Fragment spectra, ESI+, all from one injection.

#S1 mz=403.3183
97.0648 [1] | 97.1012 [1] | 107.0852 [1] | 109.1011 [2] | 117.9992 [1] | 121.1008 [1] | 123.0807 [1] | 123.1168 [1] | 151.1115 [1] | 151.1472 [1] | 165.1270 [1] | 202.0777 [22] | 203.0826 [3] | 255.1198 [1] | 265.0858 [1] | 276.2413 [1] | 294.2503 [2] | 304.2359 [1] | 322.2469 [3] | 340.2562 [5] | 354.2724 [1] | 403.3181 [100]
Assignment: Ion formula C24H44NaO3+; adduct and structure open. This ion alone may not settle the call. tR 666 s.

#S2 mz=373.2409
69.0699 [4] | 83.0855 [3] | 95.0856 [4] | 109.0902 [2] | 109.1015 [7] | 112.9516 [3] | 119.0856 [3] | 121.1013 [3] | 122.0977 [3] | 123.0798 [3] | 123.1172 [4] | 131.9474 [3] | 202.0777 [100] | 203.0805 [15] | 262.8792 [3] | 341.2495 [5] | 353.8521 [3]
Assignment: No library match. Formula candidates: C20H37O4S+, score 0.31. Low-mass fragments fit 109.1015 C8H13+. tR 664 s.

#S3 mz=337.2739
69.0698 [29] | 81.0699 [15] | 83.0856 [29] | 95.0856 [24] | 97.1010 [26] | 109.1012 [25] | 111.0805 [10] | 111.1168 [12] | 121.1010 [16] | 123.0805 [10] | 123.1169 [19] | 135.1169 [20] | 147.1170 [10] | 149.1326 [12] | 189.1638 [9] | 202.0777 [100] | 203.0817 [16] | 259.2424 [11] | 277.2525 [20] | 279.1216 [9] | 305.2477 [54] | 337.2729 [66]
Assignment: Ion formula C21H37O3+; adduct and structure open. tR 666 s.

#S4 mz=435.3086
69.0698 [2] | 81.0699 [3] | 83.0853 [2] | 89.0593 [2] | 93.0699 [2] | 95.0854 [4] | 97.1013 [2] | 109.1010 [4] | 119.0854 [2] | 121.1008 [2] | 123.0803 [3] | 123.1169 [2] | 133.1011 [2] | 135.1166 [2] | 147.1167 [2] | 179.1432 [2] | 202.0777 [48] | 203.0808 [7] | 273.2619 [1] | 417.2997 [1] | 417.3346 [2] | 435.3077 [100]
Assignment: Ion formula probably C24H44NaO5+. This ion alone may not settle the call. tR 662 s.

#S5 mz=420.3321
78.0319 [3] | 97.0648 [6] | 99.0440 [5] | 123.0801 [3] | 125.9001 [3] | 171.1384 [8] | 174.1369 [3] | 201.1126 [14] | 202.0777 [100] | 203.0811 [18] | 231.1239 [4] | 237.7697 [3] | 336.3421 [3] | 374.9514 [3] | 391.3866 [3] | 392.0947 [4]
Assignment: Ion formula probably C22H46NO6+. This ion alone may not settle the call. tR 665 s.

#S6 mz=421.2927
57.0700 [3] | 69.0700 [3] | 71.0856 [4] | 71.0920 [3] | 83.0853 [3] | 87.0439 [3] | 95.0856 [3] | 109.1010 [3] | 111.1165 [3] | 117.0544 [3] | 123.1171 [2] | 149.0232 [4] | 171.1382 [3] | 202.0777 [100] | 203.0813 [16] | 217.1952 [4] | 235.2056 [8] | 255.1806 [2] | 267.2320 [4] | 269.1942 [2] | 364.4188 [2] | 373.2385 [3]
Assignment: Ion formula probably C23H42NaO5+. This ion alone may not settle the call. tR 663 s.

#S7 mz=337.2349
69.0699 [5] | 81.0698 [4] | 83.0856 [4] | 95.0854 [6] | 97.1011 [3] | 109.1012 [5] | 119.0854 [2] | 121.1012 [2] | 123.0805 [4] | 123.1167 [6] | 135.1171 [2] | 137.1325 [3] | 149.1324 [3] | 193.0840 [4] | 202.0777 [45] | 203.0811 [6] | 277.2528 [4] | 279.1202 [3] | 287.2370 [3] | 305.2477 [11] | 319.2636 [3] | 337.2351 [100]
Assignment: Ion formula C18H34NaO4+; adduct and structure open. This ion alone may not settle the call. tR 667 s.

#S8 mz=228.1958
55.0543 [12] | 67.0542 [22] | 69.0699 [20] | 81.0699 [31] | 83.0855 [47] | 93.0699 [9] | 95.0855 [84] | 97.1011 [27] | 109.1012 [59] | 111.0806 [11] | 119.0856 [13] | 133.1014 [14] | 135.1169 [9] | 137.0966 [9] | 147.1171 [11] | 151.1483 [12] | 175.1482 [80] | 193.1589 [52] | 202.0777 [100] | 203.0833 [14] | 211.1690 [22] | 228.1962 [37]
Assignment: Ion formula C13H26NO2+; adduct and structure open. tR 658 s.

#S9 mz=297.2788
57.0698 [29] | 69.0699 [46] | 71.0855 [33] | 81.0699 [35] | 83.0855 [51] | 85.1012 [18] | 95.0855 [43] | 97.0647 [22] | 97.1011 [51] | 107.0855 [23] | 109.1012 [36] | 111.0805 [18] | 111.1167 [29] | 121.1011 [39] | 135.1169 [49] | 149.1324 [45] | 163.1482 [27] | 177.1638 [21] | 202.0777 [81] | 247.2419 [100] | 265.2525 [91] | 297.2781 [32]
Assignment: Ion C19H37O2+, likely [M+H]+ of C19H36O2; structure open. Class: Fatty Acyls. tR 666 s.

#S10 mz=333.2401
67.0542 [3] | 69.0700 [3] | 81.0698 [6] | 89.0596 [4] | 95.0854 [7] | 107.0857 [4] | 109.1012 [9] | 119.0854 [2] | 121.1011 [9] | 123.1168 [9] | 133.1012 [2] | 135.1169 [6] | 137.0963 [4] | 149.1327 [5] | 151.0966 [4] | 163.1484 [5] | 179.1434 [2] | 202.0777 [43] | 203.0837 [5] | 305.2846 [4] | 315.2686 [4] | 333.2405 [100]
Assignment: Ion formula C19H34NaO3+; adduct and structure open. This ion alone may not settle the call. tR 665 s.

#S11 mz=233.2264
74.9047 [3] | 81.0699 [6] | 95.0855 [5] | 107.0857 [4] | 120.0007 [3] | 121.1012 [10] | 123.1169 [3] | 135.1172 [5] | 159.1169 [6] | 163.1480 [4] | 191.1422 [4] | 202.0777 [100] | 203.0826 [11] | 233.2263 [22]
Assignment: Ion formula C17H29+; adduct and structure open. This ion alone may not settle the call. Some main peaks are unassigned, so the spectrum may be mixed. tR 665 s.

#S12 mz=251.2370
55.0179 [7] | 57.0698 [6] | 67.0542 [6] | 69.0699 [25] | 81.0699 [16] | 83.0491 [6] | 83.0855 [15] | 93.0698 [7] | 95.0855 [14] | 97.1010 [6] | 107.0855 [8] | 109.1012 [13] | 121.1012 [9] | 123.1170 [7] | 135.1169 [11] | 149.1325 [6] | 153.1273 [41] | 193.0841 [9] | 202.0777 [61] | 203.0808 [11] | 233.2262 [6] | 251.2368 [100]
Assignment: Ion formula C17H31O+; adduct and structure open. tR 661 s.

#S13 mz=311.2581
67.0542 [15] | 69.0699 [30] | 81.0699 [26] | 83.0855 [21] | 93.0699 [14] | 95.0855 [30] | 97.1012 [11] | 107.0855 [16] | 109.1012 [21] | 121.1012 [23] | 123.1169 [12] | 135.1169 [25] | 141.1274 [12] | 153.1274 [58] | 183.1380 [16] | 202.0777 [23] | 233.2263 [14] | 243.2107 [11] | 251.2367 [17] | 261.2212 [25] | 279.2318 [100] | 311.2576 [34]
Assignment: A weak lead: FA 18:2;O methyl ester, C19H34O3, [M+H]+. tR 661 s.

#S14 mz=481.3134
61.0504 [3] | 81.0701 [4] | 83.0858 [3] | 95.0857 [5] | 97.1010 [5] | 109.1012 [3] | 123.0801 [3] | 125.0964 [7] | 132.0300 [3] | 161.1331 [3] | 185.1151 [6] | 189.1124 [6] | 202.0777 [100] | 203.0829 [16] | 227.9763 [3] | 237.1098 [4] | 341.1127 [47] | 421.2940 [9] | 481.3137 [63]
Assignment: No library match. No confident formula. Low-mass fragments fit 125.0964 C8H13O+, 97.1010 C7H13+, 95.0857 C7H11+. tR 667 s.

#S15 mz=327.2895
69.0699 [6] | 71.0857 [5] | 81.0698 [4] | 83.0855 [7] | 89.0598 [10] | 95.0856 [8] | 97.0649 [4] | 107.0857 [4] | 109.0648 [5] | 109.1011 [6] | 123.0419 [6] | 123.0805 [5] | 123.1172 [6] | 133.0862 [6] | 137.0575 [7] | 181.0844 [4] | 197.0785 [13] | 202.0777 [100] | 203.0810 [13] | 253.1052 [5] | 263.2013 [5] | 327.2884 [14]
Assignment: Ion formula C20H39O3+; adduct and structure open. This ion alone may not settle the call. Some main peaks are unassigned, so the spectrum may be mixed. tR 659 s.

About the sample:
Listed for the study as a whole: Synechococcus, environmental samples
Mass spectrometer: Orbitrap Exploris 480
Preparation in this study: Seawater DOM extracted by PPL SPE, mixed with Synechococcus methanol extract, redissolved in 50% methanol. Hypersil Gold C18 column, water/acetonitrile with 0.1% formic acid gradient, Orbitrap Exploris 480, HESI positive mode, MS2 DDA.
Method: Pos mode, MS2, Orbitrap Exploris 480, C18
Material: DOM extract with medium algal extract (15 ug)
Dataset: DOM Interlab Ring Trial LCMS - Lab 26
Tags: LCMS, DOM, Algal, Interlab
